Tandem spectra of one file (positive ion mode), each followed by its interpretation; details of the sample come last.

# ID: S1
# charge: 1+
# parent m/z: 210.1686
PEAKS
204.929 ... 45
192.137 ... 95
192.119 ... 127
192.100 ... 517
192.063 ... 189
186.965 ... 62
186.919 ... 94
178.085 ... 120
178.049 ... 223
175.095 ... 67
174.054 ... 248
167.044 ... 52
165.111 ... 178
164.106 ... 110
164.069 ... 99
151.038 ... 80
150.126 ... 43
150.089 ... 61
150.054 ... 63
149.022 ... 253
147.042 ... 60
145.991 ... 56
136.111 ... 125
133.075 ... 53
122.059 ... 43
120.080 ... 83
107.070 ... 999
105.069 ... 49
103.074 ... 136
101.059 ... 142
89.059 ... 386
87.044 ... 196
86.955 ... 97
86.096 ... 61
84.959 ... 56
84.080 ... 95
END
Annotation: Mass differences fit C2H7N to 165.111. Small ions: 107.070 C4H11O3+. tR 1.8 min.

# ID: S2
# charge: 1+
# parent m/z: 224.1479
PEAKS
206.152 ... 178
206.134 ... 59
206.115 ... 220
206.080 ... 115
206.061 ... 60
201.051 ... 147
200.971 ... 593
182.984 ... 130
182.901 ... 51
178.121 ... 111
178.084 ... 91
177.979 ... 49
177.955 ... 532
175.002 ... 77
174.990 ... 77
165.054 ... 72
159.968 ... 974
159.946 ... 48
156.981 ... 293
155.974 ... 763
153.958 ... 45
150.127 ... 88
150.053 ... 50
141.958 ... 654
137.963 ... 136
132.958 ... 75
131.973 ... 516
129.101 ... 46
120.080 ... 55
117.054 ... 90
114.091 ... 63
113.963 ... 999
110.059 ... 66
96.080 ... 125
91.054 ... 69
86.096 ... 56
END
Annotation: Small ions: 150.127 C10H16N+, 96.080 C6H10N+, 91.054 C7H7+, 86.096 C5H12N+. tR 1.9 min.

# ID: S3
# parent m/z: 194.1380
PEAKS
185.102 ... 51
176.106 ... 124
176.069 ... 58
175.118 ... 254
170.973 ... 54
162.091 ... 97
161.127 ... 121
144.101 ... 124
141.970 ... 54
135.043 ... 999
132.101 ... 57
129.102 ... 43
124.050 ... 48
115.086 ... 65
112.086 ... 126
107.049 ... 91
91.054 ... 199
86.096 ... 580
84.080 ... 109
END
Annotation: Small ions: 132.101 C6H14NO2+, 115.086 C5H11N2O+, 112.086 C5H10N3+, 86.096 C5H12N+. tR 1.6 min.

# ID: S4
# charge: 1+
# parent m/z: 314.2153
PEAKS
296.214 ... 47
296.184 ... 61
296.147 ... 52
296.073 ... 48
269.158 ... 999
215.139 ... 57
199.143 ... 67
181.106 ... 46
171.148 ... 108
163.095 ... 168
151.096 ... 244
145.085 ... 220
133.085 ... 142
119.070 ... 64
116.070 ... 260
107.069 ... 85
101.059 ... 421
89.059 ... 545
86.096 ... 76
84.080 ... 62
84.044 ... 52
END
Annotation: Ion formula probably C13H32NO7+. Estimated probability 0.56. tR 1.8 min.
Peak formulas, by exact mass: 89.059: C4H9O2+; 101.059: C5H9O2+; 107.069: C4H11O3+; 119.070: C5H11O3+; 133.085: C6H13O3+; 145.085: C7H13O3+; 151.096: C6H15O4+; 163.095: C7H15O4+; 181.106: C7H17O5+; 269.158: C11H25O7+

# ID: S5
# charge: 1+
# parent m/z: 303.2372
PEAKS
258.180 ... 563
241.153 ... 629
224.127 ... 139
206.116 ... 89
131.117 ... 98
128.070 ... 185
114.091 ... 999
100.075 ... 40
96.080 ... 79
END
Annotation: Mass differences fit C2H7N to 258.180. Tentative formulas, best first: C14H31N4O3+ 0.54. If right, neutral C14H30N4O3, [M+H]+. Assuming C14H31N4O3+: fragment formulas: 258.180 C12H24N3O3+, 131.117 C6H15N2O+, 128.070 C6H10NO2+, 114.091 C6H12NO+, 100.075 C5H10NO+, 96.080 C6H10N+. tR 1.9 min.

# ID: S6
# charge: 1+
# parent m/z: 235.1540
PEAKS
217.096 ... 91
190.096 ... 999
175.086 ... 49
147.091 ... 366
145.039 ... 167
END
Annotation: Mass differences fit C2H7N to 190.096. Tentative formulas, best first: C12H19N4O+ 0.53. Assuming C12H19N4O+: fragment formulas: 190.096 C10H12N3O+, 175.086 C10H11N2O+, 147.091 C9H11N2+. tR 1.9 min.

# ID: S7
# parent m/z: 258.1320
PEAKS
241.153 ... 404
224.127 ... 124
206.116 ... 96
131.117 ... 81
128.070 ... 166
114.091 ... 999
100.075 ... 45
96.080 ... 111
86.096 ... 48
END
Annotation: Ion formula probably C12H20NO5+. This spectrum alone may not be enough to confirm it. Estimated probability 0.84. tR 2.0 min.
Peak formulas, by exact mass: 86.096: C5H12N+; 96.080: C6H10N+; 100.075: C5H10NO+; 114.091: C6H12NO+; 128.070: C6H10NO2+

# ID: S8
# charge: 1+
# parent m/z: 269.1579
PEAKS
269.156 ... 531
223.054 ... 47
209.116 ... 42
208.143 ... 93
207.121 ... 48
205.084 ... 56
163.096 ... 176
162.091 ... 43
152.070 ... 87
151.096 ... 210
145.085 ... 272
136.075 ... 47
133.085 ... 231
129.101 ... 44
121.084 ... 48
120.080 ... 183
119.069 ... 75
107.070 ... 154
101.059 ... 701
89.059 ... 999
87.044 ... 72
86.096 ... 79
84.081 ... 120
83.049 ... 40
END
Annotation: Small ions: 163.096 C7H15O4+, 151.096 C6H15O4+, 133.085 C6H13O3+, 120.080 C8H10N+, 119.069 C5H11O3+, 107.070 C4H11O3+, 101.059 C5H9O2+, 89.059 C4H9O2+, 87.044 C4H7O2+, 86.096 C5H12N+, 84.081 C5H10N+. tR 1.8 min.

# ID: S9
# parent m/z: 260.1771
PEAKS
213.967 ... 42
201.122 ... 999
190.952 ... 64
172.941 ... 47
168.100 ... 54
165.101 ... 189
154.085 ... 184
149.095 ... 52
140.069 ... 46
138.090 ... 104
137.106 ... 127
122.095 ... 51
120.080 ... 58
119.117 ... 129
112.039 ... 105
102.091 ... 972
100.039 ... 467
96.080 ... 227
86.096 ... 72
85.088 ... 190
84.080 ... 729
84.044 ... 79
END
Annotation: Small ions: 119.117 C5H15N2O+, 102.091 C5H12NO+, 96.080 C6H10N+, 86.096 C5H12N+, 84.080 C5H10N+, 84.044 C4H6NO+. tR 1.8 min.

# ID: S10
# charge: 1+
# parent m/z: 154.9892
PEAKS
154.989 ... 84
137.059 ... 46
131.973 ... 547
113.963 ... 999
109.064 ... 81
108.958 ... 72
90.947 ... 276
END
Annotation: Reads as iron adduct ion (FeC4H7N2O+). Estimated probability 0.92. tR 2.0 min.

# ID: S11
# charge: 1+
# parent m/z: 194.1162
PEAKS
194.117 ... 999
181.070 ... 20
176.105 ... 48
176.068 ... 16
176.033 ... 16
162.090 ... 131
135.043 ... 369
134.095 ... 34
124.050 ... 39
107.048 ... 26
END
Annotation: C11H16NO2+; most likely C11H15NO2 as [M+H]+. No structure assigned. Estimated probability 0.75. tR 2.0 min.
Peak formulas, by exact mass: 107.048: C7H7O+; 134.095: C9H12N+; 135.043: C8H7O2+; 162.090: C10H12NO+; 176.105: C11H14NO+; 194.117: C11H16NO2+ (precursor)

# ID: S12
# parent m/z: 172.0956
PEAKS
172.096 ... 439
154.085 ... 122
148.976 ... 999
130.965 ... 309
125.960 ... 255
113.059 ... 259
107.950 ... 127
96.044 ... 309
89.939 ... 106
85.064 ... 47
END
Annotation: Ion formula probably C8H14NO3+. Some main peaks are unassigned, so the spectrum may be mixed. tR 1.9 min.

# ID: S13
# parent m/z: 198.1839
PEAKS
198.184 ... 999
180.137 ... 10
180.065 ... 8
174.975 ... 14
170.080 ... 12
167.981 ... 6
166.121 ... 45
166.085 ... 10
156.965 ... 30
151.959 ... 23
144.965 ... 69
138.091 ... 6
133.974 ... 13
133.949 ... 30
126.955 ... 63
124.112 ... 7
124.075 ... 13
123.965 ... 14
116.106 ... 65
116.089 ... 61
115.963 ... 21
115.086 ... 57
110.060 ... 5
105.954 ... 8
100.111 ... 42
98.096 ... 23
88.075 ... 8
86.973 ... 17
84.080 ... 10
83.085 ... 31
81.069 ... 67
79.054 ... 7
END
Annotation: C12H24NO+; most likely C12H23NO as [M+H]+. No structure assigned. tR 1.9 min.

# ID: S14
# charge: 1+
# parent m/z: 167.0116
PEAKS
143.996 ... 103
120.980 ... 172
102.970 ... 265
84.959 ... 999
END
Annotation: Reads as inorganic or metal-containing ion. Estimated probability 0.80. tR 1.7 min.

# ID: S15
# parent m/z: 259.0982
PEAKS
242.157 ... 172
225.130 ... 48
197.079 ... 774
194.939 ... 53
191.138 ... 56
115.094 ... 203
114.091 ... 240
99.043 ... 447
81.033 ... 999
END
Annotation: Small ions: 99.043 C5H7O2+, 81.033 C5H5O+. tR 1.9 min.

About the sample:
Source given for the study: environmental samples
Acquired on: Q Exactive
Study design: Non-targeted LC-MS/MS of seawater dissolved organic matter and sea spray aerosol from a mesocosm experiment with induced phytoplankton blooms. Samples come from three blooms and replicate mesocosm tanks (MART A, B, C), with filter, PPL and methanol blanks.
This injection: material: seawater dissolved organic matter; extract: PPL solid-phase extraction; bloom: 3; setting: BEAST 2018 mesocosm experiment
Dataset: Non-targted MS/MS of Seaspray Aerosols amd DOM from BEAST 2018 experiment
